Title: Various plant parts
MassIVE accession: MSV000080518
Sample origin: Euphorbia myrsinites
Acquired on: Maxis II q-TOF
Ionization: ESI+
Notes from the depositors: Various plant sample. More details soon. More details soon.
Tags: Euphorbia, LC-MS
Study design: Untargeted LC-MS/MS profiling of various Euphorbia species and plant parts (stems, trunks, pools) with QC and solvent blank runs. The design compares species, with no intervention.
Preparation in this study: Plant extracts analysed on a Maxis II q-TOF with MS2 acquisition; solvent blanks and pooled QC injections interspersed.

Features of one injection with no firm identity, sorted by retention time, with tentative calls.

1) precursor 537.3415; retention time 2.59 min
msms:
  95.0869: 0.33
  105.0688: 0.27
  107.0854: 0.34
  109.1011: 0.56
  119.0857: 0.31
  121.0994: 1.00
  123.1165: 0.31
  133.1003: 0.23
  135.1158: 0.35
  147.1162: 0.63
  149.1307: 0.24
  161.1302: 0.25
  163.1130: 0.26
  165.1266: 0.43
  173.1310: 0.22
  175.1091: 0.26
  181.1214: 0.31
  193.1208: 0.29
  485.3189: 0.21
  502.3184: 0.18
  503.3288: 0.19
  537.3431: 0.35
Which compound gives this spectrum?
The ion is C30H49O8+.
Peaks: 105.0688: C8H9+ | 107.0854: C8H11+ | 109.1011: C8H13+ | 119.0857: C9H11+ | 123.1165: C9H15+ | 135.1158: C10H15+ | 147.1162: C11H15+ | 165.1266: C11H17O+ | 173.1310: C13H17+ | 181.1214: C11H17O2+ | 193.1208: C12H17O2+ | 537.3431: C30H49O8+ (precursor)

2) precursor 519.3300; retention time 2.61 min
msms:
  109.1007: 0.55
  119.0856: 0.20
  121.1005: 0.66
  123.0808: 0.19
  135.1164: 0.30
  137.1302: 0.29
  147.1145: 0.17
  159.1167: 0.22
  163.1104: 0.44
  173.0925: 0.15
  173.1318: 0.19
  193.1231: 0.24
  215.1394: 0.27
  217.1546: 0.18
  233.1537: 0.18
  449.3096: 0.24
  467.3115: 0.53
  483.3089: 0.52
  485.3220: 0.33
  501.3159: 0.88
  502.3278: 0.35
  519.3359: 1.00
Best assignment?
Losses from the precursor: 2 H2O to 483.3089. Small ions: 173.1318 C13H17+, 159.1167 C12H15+, 135.1164 C10H15+, 123.0808 C8H11O+, 119.0856 C9H11+, 109.1007 C8H13+. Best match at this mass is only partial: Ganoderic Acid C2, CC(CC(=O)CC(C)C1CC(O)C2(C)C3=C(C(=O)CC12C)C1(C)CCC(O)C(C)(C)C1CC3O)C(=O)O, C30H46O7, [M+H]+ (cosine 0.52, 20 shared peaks).

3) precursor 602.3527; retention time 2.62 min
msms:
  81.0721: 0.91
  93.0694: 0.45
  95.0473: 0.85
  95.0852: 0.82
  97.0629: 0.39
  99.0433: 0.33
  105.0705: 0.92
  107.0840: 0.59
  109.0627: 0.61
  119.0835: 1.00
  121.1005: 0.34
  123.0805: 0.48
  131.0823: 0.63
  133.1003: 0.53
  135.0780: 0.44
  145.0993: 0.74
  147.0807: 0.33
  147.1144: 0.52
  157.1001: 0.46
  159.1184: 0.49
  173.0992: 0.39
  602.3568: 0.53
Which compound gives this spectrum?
Small ions: 157.1001 C12H13+, 123.0805 C8H11O+, 95.0852 C7H11+, 93.0694 C7H9+.
